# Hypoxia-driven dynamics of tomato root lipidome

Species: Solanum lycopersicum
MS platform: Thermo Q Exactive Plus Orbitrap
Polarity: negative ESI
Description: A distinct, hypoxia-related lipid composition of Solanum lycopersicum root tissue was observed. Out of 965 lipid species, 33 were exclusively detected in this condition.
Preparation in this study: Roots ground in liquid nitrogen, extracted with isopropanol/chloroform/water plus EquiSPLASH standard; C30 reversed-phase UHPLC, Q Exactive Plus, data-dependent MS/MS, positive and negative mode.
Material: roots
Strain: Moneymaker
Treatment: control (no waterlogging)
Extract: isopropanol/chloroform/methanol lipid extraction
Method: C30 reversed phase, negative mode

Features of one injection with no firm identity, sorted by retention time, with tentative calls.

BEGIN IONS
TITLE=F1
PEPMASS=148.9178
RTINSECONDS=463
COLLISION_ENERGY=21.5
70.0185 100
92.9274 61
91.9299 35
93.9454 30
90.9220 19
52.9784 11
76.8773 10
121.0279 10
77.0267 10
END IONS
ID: Reads as inorganic or metal-containing ion.

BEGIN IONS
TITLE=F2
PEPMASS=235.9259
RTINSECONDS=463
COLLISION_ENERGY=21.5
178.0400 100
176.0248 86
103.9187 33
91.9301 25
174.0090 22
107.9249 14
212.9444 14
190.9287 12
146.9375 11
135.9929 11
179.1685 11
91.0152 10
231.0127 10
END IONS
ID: Reads as inorganic or metal-containing ion. A better scan would help confirm this.

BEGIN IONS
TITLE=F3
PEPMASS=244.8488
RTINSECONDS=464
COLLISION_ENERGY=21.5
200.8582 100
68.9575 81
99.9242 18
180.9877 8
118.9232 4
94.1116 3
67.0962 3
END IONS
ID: Reads as inorganic or metal-containing ion. A better scan would help confirm this.

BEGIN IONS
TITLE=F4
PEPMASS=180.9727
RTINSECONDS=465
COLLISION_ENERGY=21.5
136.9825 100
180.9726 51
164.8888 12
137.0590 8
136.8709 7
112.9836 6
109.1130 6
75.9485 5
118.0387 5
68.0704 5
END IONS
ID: Reads as inorganic or metal-containing ion.

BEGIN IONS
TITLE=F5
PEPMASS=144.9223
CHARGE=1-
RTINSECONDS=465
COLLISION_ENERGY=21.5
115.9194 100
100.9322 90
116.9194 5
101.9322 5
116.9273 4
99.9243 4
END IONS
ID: Reads as inorganic or metal-containing ion.

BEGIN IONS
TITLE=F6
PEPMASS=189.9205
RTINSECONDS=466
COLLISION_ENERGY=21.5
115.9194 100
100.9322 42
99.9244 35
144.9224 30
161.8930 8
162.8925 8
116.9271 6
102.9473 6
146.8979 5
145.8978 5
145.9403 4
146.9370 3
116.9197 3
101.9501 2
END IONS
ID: Reads as inorganic or metal-containing ion.

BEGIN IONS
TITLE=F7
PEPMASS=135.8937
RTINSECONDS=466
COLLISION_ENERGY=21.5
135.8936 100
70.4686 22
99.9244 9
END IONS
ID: Reads as inorganic or metal-containing ion. A better scan would help confirm this.

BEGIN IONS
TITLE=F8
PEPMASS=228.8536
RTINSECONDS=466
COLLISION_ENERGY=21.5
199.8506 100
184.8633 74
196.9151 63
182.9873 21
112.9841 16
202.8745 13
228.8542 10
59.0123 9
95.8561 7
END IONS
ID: Reads as inorganic or metal-containing ion. The spectrum may be mixed.

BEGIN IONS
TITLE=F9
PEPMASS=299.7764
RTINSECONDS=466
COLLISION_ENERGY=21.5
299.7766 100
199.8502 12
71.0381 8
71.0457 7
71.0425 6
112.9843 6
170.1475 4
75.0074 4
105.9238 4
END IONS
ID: Reads as inorganic or metal-containing ion. A better scan would help confirm this.

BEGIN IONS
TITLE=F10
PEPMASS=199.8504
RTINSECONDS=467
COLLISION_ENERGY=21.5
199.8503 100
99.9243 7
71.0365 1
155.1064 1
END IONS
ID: Reads as inorganic or metal-containing ion. A better scan would help confirm this.

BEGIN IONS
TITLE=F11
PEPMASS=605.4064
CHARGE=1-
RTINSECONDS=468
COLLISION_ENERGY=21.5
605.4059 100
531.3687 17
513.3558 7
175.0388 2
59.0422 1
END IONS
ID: Composition C35H57O8-; not identified further. A better scan would help confirm this.

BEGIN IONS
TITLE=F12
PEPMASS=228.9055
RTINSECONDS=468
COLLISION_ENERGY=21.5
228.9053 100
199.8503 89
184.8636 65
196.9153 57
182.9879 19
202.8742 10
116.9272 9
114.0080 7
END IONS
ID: Reads as inorganic or metal-containing ion. The spectrum may be mixed.

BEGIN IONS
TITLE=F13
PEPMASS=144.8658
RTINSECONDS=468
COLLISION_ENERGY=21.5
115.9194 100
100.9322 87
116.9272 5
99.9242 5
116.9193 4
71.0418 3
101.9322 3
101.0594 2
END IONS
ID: Reads as inorganic or metal-containing ion. The spectrum may be mixed.

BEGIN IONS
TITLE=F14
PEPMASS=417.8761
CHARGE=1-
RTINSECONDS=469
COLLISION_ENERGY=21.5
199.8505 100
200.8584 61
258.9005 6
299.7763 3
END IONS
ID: Reads as inorganic or metal-containing ion.

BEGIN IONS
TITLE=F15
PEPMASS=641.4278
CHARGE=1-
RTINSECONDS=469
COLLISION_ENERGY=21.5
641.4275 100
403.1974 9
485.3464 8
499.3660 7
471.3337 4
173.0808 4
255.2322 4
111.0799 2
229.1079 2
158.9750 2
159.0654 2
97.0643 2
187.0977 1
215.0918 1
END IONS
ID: Tentative composition C35H61O10-.

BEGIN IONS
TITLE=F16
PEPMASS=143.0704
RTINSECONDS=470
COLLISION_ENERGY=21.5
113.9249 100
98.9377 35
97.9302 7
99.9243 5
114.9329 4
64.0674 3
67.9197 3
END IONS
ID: Reads as inorganic or metal-containing ion. The spectrum may be mixed.

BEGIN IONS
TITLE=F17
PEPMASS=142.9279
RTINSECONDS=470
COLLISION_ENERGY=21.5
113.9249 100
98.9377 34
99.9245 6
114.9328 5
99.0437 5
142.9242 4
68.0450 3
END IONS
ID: Reads as inorganic or metal-containing ion.

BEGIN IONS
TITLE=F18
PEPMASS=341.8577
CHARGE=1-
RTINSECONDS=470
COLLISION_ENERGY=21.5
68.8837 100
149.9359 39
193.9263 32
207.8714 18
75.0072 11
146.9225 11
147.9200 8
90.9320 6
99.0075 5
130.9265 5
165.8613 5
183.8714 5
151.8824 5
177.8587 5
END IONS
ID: Reads as inorganic or metal-containing ion.

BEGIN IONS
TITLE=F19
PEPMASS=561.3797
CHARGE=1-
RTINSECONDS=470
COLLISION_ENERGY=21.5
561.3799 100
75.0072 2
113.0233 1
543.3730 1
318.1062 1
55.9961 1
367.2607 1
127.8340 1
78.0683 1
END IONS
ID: Tentative composition C33H53O7-.

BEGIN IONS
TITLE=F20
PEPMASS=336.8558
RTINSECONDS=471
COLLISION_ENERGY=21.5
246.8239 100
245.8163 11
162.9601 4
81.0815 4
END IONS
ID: Reads as inorganic or metal-containing ion.

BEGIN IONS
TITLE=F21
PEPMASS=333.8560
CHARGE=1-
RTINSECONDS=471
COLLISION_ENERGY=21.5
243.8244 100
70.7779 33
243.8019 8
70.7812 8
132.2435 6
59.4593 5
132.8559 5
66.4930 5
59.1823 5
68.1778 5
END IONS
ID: Reads as inorganic or metal-containing ion. A better scan would help confirm this.

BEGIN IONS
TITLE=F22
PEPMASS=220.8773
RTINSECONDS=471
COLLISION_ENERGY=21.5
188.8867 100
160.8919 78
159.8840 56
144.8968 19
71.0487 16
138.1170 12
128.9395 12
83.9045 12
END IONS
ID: Reads as inorganic or metal-containing ion.

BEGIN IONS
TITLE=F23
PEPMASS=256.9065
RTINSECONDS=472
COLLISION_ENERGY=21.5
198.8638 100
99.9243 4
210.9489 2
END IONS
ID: Reads as inorganic or metal-containing ion. A better scan would help confirm this.

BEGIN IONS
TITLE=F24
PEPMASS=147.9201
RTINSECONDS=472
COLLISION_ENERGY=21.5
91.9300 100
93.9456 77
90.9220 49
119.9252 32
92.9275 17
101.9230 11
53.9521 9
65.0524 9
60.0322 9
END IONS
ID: Reads as inorganic or metal-containing ion.

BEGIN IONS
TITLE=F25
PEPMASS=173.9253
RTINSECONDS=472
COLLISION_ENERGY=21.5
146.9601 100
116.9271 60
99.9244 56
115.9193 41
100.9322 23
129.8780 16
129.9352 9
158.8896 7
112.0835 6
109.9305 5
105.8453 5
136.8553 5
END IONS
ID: Reads as inorganic or metal-containing ion.

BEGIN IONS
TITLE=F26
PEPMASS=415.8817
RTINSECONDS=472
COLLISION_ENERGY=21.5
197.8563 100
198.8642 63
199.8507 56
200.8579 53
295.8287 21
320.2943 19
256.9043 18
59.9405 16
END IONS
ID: Reads as inorganic or metal-containing ion.

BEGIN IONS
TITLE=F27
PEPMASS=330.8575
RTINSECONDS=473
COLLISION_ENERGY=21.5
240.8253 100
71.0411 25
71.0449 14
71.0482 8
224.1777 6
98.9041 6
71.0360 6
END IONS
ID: Reads as inorganic or metal-containing ion.

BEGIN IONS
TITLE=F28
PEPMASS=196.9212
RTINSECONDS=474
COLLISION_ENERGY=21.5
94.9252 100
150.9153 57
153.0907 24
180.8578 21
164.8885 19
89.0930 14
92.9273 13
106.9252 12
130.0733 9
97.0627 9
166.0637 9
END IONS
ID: Reads as inorganic or metal-containing ion.

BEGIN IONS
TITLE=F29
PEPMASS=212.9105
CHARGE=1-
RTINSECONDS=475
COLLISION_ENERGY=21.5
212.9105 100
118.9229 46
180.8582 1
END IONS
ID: Reads as inorganic or metal-containing ion.
